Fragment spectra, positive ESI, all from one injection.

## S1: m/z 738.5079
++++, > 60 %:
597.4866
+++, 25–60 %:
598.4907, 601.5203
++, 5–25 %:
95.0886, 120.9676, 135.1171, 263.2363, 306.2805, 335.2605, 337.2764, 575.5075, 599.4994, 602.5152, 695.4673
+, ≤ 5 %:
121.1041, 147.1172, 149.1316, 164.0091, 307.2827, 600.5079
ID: Ion formula C41H73NO8P+; adduct and structure open. Class: Glycerophospholipids. Estimated probability 1.00. RT 617 s.
Peak formulas, by exact mass: 120.9676 C2H2O4P+; 135.1171 C10H15+; 147.1172 C11H15+; 149.1316 C11H17+; 263.2363 C18H31O+; 306.2805 C20H36NO+; 335.2605 C21H35O3+; 337.2764 C21H37O3+; 575.5075 C37H67O4+; 695.4673 C39H68O8P+ (loss of C2H5N)

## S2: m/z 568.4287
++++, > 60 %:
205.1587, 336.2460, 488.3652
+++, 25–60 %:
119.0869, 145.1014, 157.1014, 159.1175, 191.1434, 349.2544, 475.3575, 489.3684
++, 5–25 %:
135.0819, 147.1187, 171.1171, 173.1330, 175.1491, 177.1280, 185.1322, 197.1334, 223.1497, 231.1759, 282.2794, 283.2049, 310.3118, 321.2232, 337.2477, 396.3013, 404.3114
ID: Formula: undetermined. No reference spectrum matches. RT 631 s.

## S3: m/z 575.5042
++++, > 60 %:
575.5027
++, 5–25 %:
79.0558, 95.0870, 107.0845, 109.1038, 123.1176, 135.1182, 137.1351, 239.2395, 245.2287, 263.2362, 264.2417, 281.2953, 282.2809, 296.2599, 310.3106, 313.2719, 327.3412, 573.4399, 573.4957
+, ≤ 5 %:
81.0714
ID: Tentative composition C37H67O4+. Estimated probability 0.56. RT 636 s.
Peak formulas, by exact mass: 79.0558 C6H7+; 81.0714 C6H9+; 95.0870 C7H11+; 107.0845 C8H11+; 123.1176 C9H15+; 135.1182 C10H15+; 137.1351 C10H17+; 239.2395 C16H31O+; 245.2287 C18H29+; 263.2362 C18H31O+

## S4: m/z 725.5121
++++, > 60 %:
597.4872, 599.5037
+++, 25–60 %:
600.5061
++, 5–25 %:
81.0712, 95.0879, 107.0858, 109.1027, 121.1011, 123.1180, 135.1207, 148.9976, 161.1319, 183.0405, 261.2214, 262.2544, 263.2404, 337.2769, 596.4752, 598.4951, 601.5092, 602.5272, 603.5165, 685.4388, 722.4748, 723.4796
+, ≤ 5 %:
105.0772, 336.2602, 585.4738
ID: Likely formula C41H73O8P ([M+H]+, ion C41H74O8P+). Estimated probability 0.94. RT 641 s.
Peak formulas, by exact mass: 81.0712 C6H9+; 95.0879 C7H11+; 107.0858 C8H11+; 109.1027 C8H13+; 121.1011 C9H13+; 123.1180 C9H15+; 161.1319 C12H17+; 261.2214 C18H29O+; 263.2404 C18H31O+; 337.2769 C21H37O3+
Chance of each structure for C41H73O8P [M+H]+: CCCCCC=CCC=CCCCCCCCC(=O)OCC(COP(=O)(O)OCC)OC(=O)CCCCCCCC=CCC=CCCCCC 0.30; CCC=CCC=CCC=CCCCCCCCCCC(=O)OC(COC(=O)CCCCCCCC=CCCCCCC)COP(=O)(O)OCC 0.09; other 0.61

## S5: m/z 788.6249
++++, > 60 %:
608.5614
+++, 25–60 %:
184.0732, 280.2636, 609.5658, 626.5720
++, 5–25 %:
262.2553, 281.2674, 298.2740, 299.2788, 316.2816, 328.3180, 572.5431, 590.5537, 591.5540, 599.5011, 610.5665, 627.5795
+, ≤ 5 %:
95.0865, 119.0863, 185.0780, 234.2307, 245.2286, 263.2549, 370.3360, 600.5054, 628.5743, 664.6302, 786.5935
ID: Tentatively the lipid HexCer 38:1;O4 (C44H85NO10, [M+H]+). Estimated probability 0.63. RT 643 s.
Peak formulas, by exact mass: 262.2553 C18H32N+; 280.2636 C18H34NO+; 298.2740 C18H36NO2+; 590.5537 C38H72NO3+; 591.5540 C42H71O+; 608.5614 C38H74NO4+; 626.5720 C38H76NO5+; 627.5795 C42H75O3+

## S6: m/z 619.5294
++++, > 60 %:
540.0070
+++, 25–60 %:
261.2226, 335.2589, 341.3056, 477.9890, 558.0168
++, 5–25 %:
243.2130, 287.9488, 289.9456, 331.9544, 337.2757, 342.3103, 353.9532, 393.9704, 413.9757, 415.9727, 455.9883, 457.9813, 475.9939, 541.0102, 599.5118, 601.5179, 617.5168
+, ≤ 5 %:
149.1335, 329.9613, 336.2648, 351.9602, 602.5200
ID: Ion formula C39H71O5+; adduct and structure open. Some main peaks are unassigned, so the spectrum may be mixed. RT 644 s.

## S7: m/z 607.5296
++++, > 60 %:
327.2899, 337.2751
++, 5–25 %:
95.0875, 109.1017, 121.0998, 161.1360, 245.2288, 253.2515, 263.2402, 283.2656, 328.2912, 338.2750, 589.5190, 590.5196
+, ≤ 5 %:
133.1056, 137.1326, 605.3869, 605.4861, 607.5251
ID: Tentative composition C38H71O5+. RT 651 s.
Peak formulas, by exact mass: 95.0875 C7H11+; 109.1017 C8H13+; 245.2288 C18H29+; 253.2515 C17H33O+; 263.2402 C18H31O+; 283.2656 C18H35O2+; 327.2899 C20H39O3+; 337.2751 C21H37O3+; 589.5190 C38H69O4+ (loss of H2O)

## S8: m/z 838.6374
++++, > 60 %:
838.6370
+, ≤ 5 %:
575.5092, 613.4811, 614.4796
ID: Ion formula C46H89NNaO10+; adduct and structure open. Another ion of the same compound would help confirm this. RT 680 s.

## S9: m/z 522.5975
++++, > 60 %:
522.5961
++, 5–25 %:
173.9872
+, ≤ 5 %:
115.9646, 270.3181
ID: Tentative composition C36H76N+. RT 737 s.

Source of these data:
Source given for the study: food metagenome
Mass spectrometer: maXis
Preparation in this study: Standard ethanol extraction of food; C18 reversed-phase UHPLC, Bruker maXis Impact QTOF, positive polarity LC-MS/MS.
Method: C18 UHPLC, positive mode, maXis Impact
Material: Sweet_potato_raw
Extract: ethanol
Data set: GFOP - Food - plate26 fruit/veg mixed
Repository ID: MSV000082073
